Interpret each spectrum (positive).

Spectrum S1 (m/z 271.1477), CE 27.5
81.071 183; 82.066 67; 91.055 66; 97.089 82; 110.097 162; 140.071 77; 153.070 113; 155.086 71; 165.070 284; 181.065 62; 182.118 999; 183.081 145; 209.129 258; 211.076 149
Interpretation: Formula candidates: C13H23N2O2S+ (score 0.50, explains 76%). Fragments with one fitting formula: 155.086 C12H11+, 140.071 C7H10NO2+, 110.097 C7H12N+, 91.055 C7H7+, 82.066 C5H8N+, 81.071 C6H9+.

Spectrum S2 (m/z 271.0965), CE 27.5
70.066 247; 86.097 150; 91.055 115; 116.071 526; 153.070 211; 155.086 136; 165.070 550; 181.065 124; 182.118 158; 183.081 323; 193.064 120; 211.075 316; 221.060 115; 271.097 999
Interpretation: Mass differences fit C2H4O2 to 211.075. Fragments with one fitting formula: 155.086 C12H11+, 116.071 C5H10NO2+, 91.055 C7H7+, 86.097 C5H12N+. Commonly read as 91.055 (benzyl or tropylium), 86.097 (leucine or isoleucine immonium), though other structures fit.

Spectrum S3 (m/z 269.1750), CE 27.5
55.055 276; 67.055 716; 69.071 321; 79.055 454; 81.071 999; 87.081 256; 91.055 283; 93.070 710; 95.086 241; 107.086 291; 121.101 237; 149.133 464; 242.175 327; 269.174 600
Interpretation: Fragments with one fitting formula: 149.133 C11H17+, 121.101 C9H13+, 107.086 C8H11+, 95.086 C7H11+, 93.070 C7H9+, 91.055 C7H7+, 87.081 C5H11O+, 81.071 C6H9+, 79.055 C6H7+. Commonly read as 91.055 (benzyl or tropylium), though other structures fit.

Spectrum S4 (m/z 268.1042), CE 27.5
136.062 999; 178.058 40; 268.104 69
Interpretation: [M+H]+ of C10H13N5O4, probably Adenosine, Nc1ncnc2c1ncn2C1OC(CO)C(O)C1O. Confidence 0.81.
Possible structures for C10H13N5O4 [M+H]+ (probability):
- Adenosine, Nc1ncnc2c1ncn2C1OC(CO)C(O)C1O, p=81%
- something else, p=19%
Annotated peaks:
- m/z 268.104 C10H14N5O4+ precursor
- m/z 136.062 C5H6N5+ protonated adenine

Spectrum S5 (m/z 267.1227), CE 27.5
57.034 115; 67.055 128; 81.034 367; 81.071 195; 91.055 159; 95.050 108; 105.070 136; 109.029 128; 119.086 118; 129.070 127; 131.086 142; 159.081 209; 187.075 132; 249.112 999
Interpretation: Likely formula C14H18O5 ([M+H]+, ion C14H19O5+). Confidence 0.88.
Annotated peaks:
- m/z 249.112 C14H17O4+
- m/z 187.075 C12H11O2+
- m/z 159.081 C11H11O+
- m/z 131.086 C10H11+
- m/z 129.070 C10H9+
- m/z 119.086 C9H11+
- m/z 109.029 C6H5O2+
- m/z 105.070 C8H9+
- m/z 95.050 C6H7O+
- m/z 91.055 C7H7+
- m/z 81.071 C6H9+
- m/z 81.034 C5H5O+
- m/z 67.055 C5H7+
- m/z 57.034 C3H5O+

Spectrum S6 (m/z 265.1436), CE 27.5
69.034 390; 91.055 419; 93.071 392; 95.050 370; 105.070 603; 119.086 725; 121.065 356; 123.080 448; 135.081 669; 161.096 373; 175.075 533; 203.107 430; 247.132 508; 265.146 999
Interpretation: Mass differences fit C6H10O4 to 119.086. Fragments with one fitting formula: 135.081 C9H11O+, 123.080 C8H11O+, 121.065 C8H9O+, 119.086 C9H11+, 105.070 C8H9+, 95.050 C6H7O+, 93.071 C7H9+, 91.055 C7H7+. Commonly read as 91.055 (benzyl or tropylium), though other structures fit.

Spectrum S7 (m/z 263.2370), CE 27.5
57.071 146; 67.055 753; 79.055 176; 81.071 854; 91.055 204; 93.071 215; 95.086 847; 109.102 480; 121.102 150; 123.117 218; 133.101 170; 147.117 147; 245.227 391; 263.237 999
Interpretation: Ion formula C18H31O+; adduct and structure open. Likely class: Fatty Acyls. Confidence 1.00.
Annotated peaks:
- m/z 263.237 C18H31O+ precursor
- m/z 245.227 C18H29+
- m/z 147.117 C11H15+
- m/z 133.101 C10H13+
- m/z 123.117 C9H15+
- m/z 121.102 C9H13+
- m/z 109.102 C8H13+
- m/z 95.086 C7H11+
- m/z 93.071 C7H9+
- m/z 91.055 C7H7+
- m/z 81.071 C6H9+
- m/z 79.055 C6H7+
- m/z 67.055 C5H7+
- m/z 57.071 C4H9+

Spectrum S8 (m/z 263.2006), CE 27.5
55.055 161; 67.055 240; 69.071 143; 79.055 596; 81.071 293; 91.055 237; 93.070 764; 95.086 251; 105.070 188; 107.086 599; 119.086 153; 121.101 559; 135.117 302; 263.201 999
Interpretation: A weak lead: FA 17:3;O, C17H28O3, [M+H-H2O]+. Confidence 0.56.
Annotated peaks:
- m/z 263.201 C17H27O2+ precursor
- m/z 135.117 C10H15+
- m/z 121.101 C9H13+
- m/z 119.086 C9H11+
- m/z 107.086 C8H11+
- m/z 105.070 C8H9+
- m/z 95.086 C7H11+
- m/z 93.070 C7H9+
- m/z 91.055 C7H7+
- m/z 81.071 C6H9+
- m/z 79.055 C6H7+
- m/z 69.071 C5H9+
- m/z 67.055 C5H7+
- m/z 55.055 C4H7+

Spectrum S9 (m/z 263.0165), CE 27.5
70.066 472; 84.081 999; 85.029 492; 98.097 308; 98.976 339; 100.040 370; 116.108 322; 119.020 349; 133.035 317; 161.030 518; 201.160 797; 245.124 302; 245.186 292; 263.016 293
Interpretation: Fragments with one fitting formula: 100.040 C4H6NO2+.

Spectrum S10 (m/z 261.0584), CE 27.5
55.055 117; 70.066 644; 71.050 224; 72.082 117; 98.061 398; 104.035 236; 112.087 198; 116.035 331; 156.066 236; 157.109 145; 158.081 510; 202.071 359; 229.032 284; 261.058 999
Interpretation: Mass differences fit CH4O to 229.032. Fragments with one fitting formula: 156.066 C7H10NO3+, 116.035 C4H6NO3+, 104.035 C3H6NO3+, 98.061 C5H8NO+.

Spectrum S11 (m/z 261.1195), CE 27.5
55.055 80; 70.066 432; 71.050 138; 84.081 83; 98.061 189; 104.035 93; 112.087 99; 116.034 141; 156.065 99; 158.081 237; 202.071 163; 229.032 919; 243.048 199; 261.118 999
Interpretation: Fragments with one fitting formula: 158.081 C7H12NO3+, 156.065 C7H10NO3+, 116.034 C4H6NO3+, 112.087 C5H10N3+, 104.035 C3H6NO3+, 98.061 C5H8NO+, 55.055 C4H7+.

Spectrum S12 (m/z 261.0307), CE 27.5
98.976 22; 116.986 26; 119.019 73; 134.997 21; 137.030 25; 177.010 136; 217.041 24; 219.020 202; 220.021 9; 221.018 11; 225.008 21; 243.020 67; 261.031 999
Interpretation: Mass differences fit H2O to 243.020, C2H2O to 219.020, CO2 to 217.041.

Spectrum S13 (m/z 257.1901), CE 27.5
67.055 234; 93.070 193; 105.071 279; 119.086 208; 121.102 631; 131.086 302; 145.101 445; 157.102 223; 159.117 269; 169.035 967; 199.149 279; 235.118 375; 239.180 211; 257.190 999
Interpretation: Ion formula C18H25O+; adduct and structure open. Likely class: Prenol lipids. Confidence 1.00.
Annotated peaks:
- m/z 257.190 C18H25O+ precursor
- m/z 239.180 C18H23+
- m/z 199.149 C15H19+
- m/z 159.117 C12H15+
- m/z 157.102 C12H13+
- m/z 145.101 C11H13+
- m/z 131.086 C10H11+
- m/z 121.102 C9H13+
- m/z 119.086 C9H11+
- m/z 105.071 C8H9+
- m/z 93.070 C7H9+
- m/z 67.055 C5H7+

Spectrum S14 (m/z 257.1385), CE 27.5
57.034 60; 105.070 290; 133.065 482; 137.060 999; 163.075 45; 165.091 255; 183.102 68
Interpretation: Tentatively 2-[4-(3-Hydroxypropyl)-2-methoxyphenoxy]-1,3-propanediol, COc1cc(CCCO)ccc1OC(CO)CO (C13H20O5, [M+H]+). Likely class: Phenol ethers. Confidence 0.65.
Possible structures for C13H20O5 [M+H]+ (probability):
- 2-[4-(3-Hydroxypropyl)-2-methoxyphenoxy]-1,3-propanediol, COc1cc(CCCO)ccc1OC(CO)CO, p=65%
- something else, p=35%
Annotated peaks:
- m/z 183.102 C10H15O3+
- m/z 165.091 C10H13O2+
- m/z 163.075 C10H11O2+
- m/z 137.060 C8H9O2+
- m/z 133.065 C9H9O+
- m/z 105.070 C8H9+
- m/z 57.034 C3H5O+

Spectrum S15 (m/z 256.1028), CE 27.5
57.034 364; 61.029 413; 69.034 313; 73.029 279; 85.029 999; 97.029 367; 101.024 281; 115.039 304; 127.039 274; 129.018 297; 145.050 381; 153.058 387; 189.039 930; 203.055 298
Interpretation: Best ion formula, uncertain: C8H18NO8+. This spectrum alone may not be enough to confirm it. Confidence 0.77.
Annotated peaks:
- m/z 203.055 C8H11O6+
- m/z 189.039 C7H9O6+
- m/z 145.050 C6H9O4+
- m/z 129.018 C5H5O4+
- m/z 127.039 C6H7O3+
- m/z 115.039 C5H7O3+
- m/z 101.024 C4H5O3+
- m/z 97.029 C5H5O2+
- m/z 85.029 C4H5O2+
- m/z 73.029 C3H5O2+
- m/z 69.034 C4H5O+
- m/z 61.029 C2H5O2+
- m/z 57.034 C3H5O+

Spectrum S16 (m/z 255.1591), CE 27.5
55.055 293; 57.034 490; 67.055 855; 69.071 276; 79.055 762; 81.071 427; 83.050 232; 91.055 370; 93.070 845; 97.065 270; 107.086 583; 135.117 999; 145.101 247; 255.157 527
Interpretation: Fragments with one fitting formula: 135.117 C10H15+, 107.086 C8H11+, 97.065 C6H9O+, 93.070 C7H9+, 91.055 C7H7+, 83.050 C5H7O+, 81.071 C6H9+, 79.055 C6H7+. Commonly read as 91.055 (benzyl or tropylium), though other structures fit.

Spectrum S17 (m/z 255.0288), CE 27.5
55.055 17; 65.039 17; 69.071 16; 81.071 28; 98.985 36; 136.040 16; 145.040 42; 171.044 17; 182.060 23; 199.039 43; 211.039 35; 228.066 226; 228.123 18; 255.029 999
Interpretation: Mass differences fit CO2 to 211.039.

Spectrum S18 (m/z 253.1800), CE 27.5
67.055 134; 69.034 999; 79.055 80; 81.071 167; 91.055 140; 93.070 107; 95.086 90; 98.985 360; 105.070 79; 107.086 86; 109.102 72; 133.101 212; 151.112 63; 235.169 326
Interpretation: A weak lead: FA 15:3;O, C15H24O3, [M+H]+. Confidence 0.51.
Annotated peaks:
- m/z 235.169 C15H23O2+
- m/z 151.112 C10H15O+
- m/z 133.101 C10H13+
- m/z 109.102 C8H13+
- m/z 107.086 C8H11+
- m/z 105.070 C8H9+
- m/z 95.086 C7H11+
- m/z 93.070 C7H9+
- m/z 91.055 C7H7+
- m/z 81.071 C6H9+
- m/z 79.055 C6H7+
- m/z 69.034 C4H5O+
- m/z 67.055 C5H7+

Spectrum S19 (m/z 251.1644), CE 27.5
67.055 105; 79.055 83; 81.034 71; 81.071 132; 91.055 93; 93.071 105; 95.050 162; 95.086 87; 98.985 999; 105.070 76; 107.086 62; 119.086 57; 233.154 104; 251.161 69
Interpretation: Ion formula C15H23O3+; adduct and structure open. Much of the strong signal is not assigned to this ion.

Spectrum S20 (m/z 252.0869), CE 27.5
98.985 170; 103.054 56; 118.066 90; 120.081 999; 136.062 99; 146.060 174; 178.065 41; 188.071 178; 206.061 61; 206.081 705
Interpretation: [M+H]+ of C12H13NO5, probably n-carboxyacetyl-d-phenylalanine, O=C(O)CC(=O)NC(Cc1ccccc1)C(=O)O. Likely class: Carboxylic acids and derivatives. Confidence 0.73.
Possible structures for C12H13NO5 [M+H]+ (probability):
- n-carboxyacetyl-d-phenylalanine, O=C(O)CC(=O)NC(Cc1ccccc1)C(=O)O, p=73%
- something else, p=27%
Annotated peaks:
- m/z 206.081 C11H12NO3+
- m/z 188.071 C11H10NO2+
- m/z 146.060 C9H8NO+
- m/z 120.081 C8H10N+ phenylalanine immonium
- m/z 118.066 C8H8N+
- m/z 103.054 C8H7+

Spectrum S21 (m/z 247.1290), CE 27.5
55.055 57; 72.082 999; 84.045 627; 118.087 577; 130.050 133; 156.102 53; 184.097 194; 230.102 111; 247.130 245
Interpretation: [M+H]+ of C10H18N2O5, probably gamma-glutamylvaline, CC(C)C(NC(=O)CCC(N)C(=O)O)C(=O)O. Likely class: Carboxylic acids and derivatives. Confidence 0.70.
Possible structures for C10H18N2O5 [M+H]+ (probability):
- gamma-glutamylvaline, CC(C)C(NC(=O)CCC(N)C(=O)O)C(=O)O, p=70%
- 2-amino-5-[[(1S)-1-carboxybutyl]amino]-5-oxopentanoic acid, CCCC(NC(=O)CCC(N)C(=O)O)C(=O)O, p=4%
- something else, p=26%
Annotated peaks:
- m/z 247.130 C10H19N2O5+ precursor
- m/z 230.102 C10H16NO5+
- m/z 184.097 C9H14NO3+
- m/z 156.102 C8H14NO2+
- m/z 130.050 C5H8NO3+ (*C(=O)CCC(N)C(=O)O)
- m/z 118.087 C5H12NO2+ (*NC(C(=O)O)C(C)C)
- m/z 84.045 C4H6NO+
- m/z 72.082 C4H10N+ valine immonium
- m/z 55.055 C4H7+

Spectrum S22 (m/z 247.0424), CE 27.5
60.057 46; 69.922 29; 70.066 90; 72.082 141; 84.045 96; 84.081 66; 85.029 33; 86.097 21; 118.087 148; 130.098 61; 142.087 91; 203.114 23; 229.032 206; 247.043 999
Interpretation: Mass differences fit H2O to 229.032. Fragments with one fitting formula: 85.029 C4H5O2+.

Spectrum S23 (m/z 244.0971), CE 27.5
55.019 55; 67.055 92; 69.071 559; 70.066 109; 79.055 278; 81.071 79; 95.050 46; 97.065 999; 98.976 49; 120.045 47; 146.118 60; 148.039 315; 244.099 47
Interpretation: Likely formula C14H13NO3 ([M+H]+, ion C14H14NO3+). Confidence 0.81.
Annotated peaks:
- m/z 244.099 C14H14NO3+ precursor
- m/z 148.039 C8H6NO2+
- m/z 120.045 C7H6NO+
- m/z 97.065 C6H9O+
- m/z 95.050 C6H7O+
- m/z 81.071 C6H9+
- m/z 79.055 C6H7+
- m/z 70.066 C4H8N+
- m/z 69.071 C5H9+
- m/z 67.055 C5H7+
- m/z 55.019 C3H3O+

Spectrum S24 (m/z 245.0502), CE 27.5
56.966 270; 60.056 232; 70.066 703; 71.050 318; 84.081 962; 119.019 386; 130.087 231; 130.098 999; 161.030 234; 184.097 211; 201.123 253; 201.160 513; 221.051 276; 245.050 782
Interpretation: Not annotated.

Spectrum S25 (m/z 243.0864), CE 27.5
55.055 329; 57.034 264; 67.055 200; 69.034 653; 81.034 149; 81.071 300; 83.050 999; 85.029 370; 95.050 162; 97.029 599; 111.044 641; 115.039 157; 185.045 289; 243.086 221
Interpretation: Mass differences fit C5H8O4 to 111.044, C6H10O4 to 97.029, C6H10O5 to 81.034, C6H8O6 to 67.055. Fragments with one fitting formula: 115.039 C5H7O3+, 111.044 C6H7O2+, 97.029 C5H5O2+, 95.050 C6H7O+, 85.029 C4H5O2+, 83.050 C5H7O+, 81.071 C6H9+, 81.034 C5H5O+.

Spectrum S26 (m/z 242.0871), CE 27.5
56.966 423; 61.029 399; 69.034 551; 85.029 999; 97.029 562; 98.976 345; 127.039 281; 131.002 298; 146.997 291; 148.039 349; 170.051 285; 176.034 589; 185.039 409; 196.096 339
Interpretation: Fragments with one fitting formula: 85.029 C4H5O2+.

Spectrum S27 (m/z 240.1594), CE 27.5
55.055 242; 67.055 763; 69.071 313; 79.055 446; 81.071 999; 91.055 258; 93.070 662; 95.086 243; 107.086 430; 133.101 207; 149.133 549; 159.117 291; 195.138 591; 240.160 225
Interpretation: Likely formula C13H21NO3 ([M+H]+, ion C13H22NO3+). Confidence 0.71.
Annotated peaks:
- m/z 240.160 C13H22NO3+ precursor
- m/z 195.138 C12H19O2+
- m/z 159.117 C12H15+
- m/z 149.133 C11H17+
- m/z 133.101 C10H13+
- m/z 107.086 C8H11+
- m/z 95.086 C7H11+
- m/z 93.070 C7H9+
- m/z 91.055 C7H7+
- m/z 81.071 C6H9+
- m/z 79.055 C6H7+
- m/z 69.071 C5H9+
- m/z 67.055 C5H7+
- m/z 55.055 C4H7+

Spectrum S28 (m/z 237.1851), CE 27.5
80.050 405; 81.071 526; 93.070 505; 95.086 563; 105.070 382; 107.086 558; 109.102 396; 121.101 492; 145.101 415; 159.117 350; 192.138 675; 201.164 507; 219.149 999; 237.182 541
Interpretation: Mass differences fit 2 H2O to 201.164. Fragments with one fitting formula: 121.101 C9H13+, 109.102 C8H13+, 107.086 C8H11+, 105.070 C8H9+, 95.086 C7H11+, 93.070 C7H9+, 81.071 C6H9+.

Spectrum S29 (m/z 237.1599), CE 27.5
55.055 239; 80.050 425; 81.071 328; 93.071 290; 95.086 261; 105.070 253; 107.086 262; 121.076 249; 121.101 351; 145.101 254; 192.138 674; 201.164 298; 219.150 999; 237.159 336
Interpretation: Best ion formula, uncertain: C13H21N2O2+. This spectrum alone may not be enough to confirm it. Confidence 0.60.
Annotated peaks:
- m/z 237.159 C13H21N2O2+ precursor
- m/z 219.150 C13H19N2O+
- m/z 192.138 C12H18NO+
- m/z 145.101 C11H13+
- m/z 121.101 C9H13+
- m/z 121.076 C7H9N2+
- m/z 107.086 C8H11+
- m/z 105.070 C8H9+
- m/z 95.086 C7H11+
- m/z 93.071 C7H9+
- m/z 81.071 C6H9+
- m/z 80.050 C5H6N+
- m/z 55.055 C4H7+

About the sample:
Organism listed for the study: Macadamia ternifolia
Mass spectrometer: Q Exactive
Study: Reference metabolome of Macadamia ternifolia, several tissues, redundant spectra removed
